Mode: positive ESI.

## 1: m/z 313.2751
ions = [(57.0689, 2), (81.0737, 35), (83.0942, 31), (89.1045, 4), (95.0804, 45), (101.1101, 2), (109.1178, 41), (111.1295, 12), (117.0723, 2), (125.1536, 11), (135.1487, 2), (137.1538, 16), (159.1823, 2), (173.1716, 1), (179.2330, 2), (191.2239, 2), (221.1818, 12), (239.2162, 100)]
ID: Composition C19H37O3+; not identified further. A better scan would help confirm this. Much of the strong signal is not assigned to this ion. Observed at 23.4 min.

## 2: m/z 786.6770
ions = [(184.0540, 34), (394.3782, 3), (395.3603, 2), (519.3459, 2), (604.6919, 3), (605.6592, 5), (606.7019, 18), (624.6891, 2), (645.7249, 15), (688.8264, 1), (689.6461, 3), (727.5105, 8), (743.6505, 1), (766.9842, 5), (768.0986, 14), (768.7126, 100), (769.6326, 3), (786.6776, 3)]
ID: Best ion formula, uncertain: C46H90NO8+. What was isolated is the M+2 isotope of that ion. Observed at 23.8 min.

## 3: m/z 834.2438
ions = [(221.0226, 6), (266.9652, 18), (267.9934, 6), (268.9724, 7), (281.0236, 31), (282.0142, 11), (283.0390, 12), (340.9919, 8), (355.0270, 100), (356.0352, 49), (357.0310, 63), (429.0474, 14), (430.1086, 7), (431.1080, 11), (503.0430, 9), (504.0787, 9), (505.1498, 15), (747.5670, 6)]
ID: Reads as siloxane background ion. A better scan would help confirm this. Observed at 23.8 min.

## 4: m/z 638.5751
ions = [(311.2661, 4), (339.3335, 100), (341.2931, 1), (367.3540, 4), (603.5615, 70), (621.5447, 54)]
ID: Composition C39H76NO5+; not identified further. A better scan would help confirm this. Observed at 23.5 min.

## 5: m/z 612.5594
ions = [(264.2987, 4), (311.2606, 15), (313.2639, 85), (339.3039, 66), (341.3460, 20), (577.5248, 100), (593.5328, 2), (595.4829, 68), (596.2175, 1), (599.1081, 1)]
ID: Composition C37H74NO5+; not identified further. Observed at 23.6 min.

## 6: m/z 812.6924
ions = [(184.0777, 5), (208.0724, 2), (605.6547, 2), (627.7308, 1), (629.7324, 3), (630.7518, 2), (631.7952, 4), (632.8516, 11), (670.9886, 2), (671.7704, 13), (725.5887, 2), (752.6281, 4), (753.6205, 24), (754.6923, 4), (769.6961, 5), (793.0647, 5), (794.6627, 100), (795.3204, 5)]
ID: Best ion formula, uncertain: C48H92NO8+. What was isolated is the M+2 isotope of that ion. Observed at 23.7 min.

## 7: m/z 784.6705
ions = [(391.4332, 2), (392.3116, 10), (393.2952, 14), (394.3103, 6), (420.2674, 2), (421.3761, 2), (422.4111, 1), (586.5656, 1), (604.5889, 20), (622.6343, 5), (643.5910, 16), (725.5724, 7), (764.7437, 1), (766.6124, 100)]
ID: Best ion formula, uncertain: C46H90NO8+. A better scan would help confirm this. Much of the strong signal is not assigned to this ion. Observed at 23.7 min.

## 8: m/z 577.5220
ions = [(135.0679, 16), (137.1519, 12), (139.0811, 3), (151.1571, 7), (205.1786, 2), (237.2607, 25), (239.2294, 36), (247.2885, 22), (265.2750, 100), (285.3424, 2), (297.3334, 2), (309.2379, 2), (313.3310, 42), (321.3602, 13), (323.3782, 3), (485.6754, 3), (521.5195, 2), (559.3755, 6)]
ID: Best ion formula, uncertain: C37H69O4+. A better scan would help confirm this. Much of the strong signal is not assigned to this ion. Observed at 23.6 min.

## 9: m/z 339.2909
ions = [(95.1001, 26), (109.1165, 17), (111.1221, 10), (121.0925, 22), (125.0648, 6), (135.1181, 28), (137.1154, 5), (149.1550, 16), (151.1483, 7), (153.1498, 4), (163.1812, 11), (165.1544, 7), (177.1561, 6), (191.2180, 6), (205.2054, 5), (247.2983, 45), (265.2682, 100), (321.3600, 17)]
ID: Composition C21H39O3+; not identified further. A better scan would help confirm this. Much of the strong signal is not assigned to this ion. Observed at 23.5 min.

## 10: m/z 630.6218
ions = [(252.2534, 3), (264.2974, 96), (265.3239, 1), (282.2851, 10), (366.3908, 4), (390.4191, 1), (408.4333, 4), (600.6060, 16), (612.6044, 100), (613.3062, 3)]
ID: Composition C42H80NO2+; not identified further. A better scan would help confirm this. Observed at 23.7 min.

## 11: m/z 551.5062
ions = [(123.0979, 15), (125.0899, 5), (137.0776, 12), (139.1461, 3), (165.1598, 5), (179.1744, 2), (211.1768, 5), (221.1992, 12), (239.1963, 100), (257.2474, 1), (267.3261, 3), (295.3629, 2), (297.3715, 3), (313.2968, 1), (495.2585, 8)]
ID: Composition C35H67O4+; not identified further. A better scan would help confirm this. Much of the strong signal is not assigned to this ion. Observed at 23.4 min.

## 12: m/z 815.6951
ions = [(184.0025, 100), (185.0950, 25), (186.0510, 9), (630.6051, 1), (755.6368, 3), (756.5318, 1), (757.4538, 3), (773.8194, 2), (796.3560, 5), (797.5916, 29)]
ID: Best ion formula, uncertain: C47H94N2O6P+. What was isolated is the M+2 isotope of that ion. Observed at 23.5 min.

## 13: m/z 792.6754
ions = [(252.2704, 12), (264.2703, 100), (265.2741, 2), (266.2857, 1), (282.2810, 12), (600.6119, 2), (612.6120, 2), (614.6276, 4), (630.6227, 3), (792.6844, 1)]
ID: Probably HexCer 42:2;O2, C48H91NO8, as [M+H-H2O]+. Observed at 23.7 min.
Peak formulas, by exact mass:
252.2704: C17H34N+
264.2703: C18H34N+
282.2810: C18H36NO+
614.6276: C42H80NO+
792.6844: precursor

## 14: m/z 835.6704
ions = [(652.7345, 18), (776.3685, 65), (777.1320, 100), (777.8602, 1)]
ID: Best ion formula, uncertain: C47H93N2NaO6P+. A better scan would help confirm this. Much of the strong signal is not assigned to this ion. Observed at 23.4 min.

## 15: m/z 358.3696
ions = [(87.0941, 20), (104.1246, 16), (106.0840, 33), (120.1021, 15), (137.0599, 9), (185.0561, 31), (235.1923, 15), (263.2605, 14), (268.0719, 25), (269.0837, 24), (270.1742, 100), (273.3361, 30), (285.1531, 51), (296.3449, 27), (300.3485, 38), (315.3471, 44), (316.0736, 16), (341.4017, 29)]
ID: Composition C22H48NO2+; not identified further. Observed at 23.8 min.

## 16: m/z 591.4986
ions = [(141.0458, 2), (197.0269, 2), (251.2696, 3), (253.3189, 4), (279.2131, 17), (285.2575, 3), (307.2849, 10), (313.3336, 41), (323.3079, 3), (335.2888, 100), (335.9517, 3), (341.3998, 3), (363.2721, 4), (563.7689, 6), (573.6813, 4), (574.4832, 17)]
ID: Composition C35H68NaO5+; not identified further. Another ion of the same compound would help confirm this. Observed at 23.4 min.

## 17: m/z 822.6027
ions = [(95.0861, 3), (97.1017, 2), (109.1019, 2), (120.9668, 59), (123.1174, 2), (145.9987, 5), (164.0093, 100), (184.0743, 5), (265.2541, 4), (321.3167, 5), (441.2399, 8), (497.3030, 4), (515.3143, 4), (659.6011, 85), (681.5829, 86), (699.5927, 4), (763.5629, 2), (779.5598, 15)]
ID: Ion C45H86NNaO8P+, likely [M+Na]+ of C45H86NO8P; structure open. Class: Glycerophospholipids. Observed at 23.6 min.
Peak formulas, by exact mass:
145.9987: C2H6NNaO3P+
164.0093: C2H8NNaO4P+
321.3167: C22H41O+
441.2399: C21H39NaO6P+
659.6011: C43H79O4+
681.5829: C43H78NaO4+
699.5927: C43H80NaO5+
779.5598: C43H81NaO8P+

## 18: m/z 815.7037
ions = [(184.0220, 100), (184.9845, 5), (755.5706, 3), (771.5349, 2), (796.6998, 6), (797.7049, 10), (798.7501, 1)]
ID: Best ion formula, uncertain: C47H96N2O6P+. A better scan would help confirm this. Much of the strong signal is not assigned to this ion. Observed at 23.8 min.

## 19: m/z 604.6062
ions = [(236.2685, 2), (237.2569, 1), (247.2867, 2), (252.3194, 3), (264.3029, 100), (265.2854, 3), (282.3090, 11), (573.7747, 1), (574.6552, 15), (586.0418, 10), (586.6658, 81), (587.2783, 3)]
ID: Best ion formula, uncertain: C40H78NO2+. A better scan would help confirm this. Much of the strong signal is not assigned to this ion. Observed at 23.7 min.

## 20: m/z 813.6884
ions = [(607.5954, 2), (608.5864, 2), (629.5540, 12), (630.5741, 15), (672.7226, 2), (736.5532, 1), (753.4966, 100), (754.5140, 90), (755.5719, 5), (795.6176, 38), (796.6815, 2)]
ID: Composition C47H94N2O6P+; not identified further. A better scan would help confirm this. Much of the strong signal is not assigned to this ion. Observed at 23.4 min.

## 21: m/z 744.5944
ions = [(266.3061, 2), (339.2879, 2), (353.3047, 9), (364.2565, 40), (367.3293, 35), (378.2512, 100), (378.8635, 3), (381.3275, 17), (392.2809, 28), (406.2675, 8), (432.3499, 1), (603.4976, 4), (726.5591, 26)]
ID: Best ion formula, uncertain: C42H83NO7P+. Observed at 23.7 min.

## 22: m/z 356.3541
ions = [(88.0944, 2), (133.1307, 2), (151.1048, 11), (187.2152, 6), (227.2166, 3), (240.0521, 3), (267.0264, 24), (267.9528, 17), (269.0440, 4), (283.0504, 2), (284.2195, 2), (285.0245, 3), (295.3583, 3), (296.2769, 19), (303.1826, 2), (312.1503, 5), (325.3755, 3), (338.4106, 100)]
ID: Composition C22H46NO2+; not identified further. Much of the strong signal is not assigned to this ion. Observed at 23.7 min.

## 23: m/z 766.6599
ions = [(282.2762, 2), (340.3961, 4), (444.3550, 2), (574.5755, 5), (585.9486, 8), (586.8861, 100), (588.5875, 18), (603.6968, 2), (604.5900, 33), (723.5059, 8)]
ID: Best ion formula, uncertain: C46H88NO7+. A better scan would help confirm this. Much of the strong signal is not assigned to this ion. Observed at 23.7 min.

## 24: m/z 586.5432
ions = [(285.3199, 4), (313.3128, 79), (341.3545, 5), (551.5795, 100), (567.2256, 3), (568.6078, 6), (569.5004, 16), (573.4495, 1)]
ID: Composition C35H72NO5+; not identified further. A better scan would help confirm this. Much of the strong signal is not assigned to this ion. Observed at 23.4 min.

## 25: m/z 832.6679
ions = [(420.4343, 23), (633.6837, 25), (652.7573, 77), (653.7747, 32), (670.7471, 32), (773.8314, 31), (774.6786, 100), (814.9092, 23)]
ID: Best ion formula, uncertain: C48H91NNaO8+. Another ion of the same compound would help confirm this. Observed at 23.7 min.

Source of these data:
Sample origin: Homo sapiens
Acquired on: LTQ Orbitrap Velos
Preparation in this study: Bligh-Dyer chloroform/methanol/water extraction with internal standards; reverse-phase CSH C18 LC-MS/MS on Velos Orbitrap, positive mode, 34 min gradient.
This injection: strain: HEK293T; treatment: viral protein NSP8 plasmid; time: 48 h; material: cells
Project: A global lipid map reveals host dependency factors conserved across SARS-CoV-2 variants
